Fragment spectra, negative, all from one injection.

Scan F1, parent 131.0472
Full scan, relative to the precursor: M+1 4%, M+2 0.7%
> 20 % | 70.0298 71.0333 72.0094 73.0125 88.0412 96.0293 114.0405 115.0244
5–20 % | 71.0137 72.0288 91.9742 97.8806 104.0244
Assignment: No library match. Formula: undetermined. Neutral losses: HNCO to 88.0412. Observed at 12.2 min. Energy setting: 53.

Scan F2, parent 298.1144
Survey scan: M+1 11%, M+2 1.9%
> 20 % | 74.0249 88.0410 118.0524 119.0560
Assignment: Composition C10H20NO9-; not identified further. This scan alone may not settle the call. Observed at 11.4 min. Energy setting: 53.

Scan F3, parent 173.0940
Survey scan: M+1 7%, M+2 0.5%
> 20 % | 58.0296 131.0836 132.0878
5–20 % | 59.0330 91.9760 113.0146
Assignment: Tentative composition C7H13N2O3-. Much of the strong signal is not assigned to this ion. Observed at 11.4 min. Energy setting: 53.

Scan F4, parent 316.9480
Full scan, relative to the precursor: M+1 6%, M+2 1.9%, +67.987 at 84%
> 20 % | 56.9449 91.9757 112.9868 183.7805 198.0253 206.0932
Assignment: Reads as inorganic or metal-containing ion. Confidence 0.65. Observed at 11.6 min. Energy setting: 53.

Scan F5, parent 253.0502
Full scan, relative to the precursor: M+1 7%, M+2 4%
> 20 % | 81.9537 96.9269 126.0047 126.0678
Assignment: Tentative composition C7H13N2O6S-. This scan alone may not settle the call. Observed at 13.4 min. Energy setting: 53.

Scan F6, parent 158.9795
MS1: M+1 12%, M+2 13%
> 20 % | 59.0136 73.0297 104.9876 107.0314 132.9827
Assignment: Reads as inorganic or metal-containing ion. This scan alone may not settle the call. Confidence 0.78. Observed at 15.1 min. Energy setting: 53.

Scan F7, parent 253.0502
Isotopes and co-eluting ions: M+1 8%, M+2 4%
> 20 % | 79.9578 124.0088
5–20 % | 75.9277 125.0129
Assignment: [M-H]- of C7H14N2O6S, probably Glutaurine, NC(CCC(=O)NCCS(=O)(=O)O)C(=O)O. Confidence 0.71. Observed at 13.3 min. Energy setting: 53.
Structure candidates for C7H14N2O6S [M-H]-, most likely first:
- Glutaurine, NC(CCC(=O)NCCS(=O)(=O)O)C(=O)O: 0.71
- something else: 0.29

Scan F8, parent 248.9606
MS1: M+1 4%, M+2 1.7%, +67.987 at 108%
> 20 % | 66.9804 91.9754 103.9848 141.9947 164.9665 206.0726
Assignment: Reads as inorganic or metal-containing ion. Confidence 0.65. Observed at 11.8 min. Energy setting: 53.

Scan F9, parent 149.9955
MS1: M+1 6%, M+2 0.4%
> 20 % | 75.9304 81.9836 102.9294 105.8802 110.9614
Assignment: Reads as inorganic or metal-containing ion. Confidence 0.65. Observed at 29.3 min. Energy setting: 53.

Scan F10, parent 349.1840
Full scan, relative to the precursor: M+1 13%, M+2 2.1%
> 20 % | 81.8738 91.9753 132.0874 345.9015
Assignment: Composition C12H25N6O6-; not identified further. This scan alone may not settle the call. Observed at 12.8 min. Energy setting: 53.

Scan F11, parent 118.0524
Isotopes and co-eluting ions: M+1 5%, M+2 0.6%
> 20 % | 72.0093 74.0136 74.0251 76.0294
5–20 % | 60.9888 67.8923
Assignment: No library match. Formula: undetermined. Observed at 11.3 min. Energy setting: 53.

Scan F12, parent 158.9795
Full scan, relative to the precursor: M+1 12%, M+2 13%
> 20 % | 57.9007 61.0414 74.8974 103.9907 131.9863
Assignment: Reads as inorganic or metal-containing ion. This scan alone may not settle the call. Confidence 0.78. Observed at 15.1 min. Energy setting: 53.

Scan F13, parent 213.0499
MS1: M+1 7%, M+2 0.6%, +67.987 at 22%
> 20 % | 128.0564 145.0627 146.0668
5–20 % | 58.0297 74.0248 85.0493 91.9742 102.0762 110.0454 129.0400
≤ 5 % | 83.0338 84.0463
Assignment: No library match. Formula: undetermined. Observed at 12.0 min. Energy setting: 53.

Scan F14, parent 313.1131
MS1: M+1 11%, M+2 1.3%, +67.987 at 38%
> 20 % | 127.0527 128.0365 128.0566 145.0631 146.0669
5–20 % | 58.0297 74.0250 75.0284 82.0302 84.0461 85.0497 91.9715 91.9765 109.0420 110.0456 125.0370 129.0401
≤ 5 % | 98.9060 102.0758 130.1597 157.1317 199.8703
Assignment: Tentative composition C10H18N4NaO6-. This ion alone may not settle the call. Confidence 0.74. Observed at 12.0 min. Energy setting: 53.
Peak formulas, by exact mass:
- 58.0297 = C2H4NO-
- 74.0250 = C2H4NO2-
- 82.0302 = C4H4NO-
- 84.0461 = C4H6NO-
- 109.0420 = C5H5N2O-
- 110.0456 = C2H8NO4-
- 128.0365 = C5H6NO3-

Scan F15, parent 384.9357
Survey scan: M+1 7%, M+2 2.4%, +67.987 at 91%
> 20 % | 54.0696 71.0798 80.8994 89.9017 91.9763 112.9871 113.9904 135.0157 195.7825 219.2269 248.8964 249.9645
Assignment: Reads as inorganic or metal-containing ion. Confidence 0.65. Observed at 11.5 min. Energy setting: 53.

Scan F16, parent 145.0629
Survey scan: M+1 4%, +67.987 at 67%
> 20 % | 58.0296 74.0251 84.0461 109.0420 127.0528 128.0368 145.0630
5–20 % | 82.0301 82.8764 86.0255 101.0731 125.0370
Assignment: Likely formula C5H10N2O3 ([M-H]-, ion C5H9N2O3-). Observed at 11.9 min. Energy setting: 53.

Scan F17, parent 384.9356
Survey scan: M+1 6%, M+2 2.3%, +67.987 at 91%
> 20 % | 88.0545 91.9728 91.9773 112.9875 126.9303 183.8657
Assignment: Reads as inorganic or metal-containing ion. Confidence 0.65. Observed at 11.6 min. Energy setting: 53.

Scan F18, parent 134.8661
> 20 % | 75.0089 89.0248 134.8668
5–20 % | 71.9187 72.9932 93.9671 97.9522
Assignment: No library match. Formula: undetermined. The spectrum may be mixed. Observed at 14.0 min. Energy setting: 53.

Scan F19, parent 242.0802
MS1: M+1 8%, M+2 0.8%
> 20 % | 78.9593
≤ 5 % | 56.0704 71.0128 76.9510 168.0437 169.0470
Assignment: Likely formula C7H18NO6P ([M-H]-, ion C7H17NO6P-). Confidence 0.82. Observed at 13.9 min. Energy setting: 53.
Peak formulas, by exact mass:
- 78.9593 = O3P-
- 168.0437 = C4H11NO4P-

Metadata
Organism: Rattus norvegicus
Mass spectrometer: Thermo Q Exactive Orbitrap
Study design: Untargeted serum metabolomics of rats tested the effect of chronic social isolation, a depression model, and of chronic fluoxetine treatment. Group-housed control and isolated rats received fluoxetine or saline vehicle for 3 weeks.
Health: control (group housed)
Time: 3 weeks treatment
Material: serum
Dose: 15 mg/kg/day
Treatment: fluoxetine
Title: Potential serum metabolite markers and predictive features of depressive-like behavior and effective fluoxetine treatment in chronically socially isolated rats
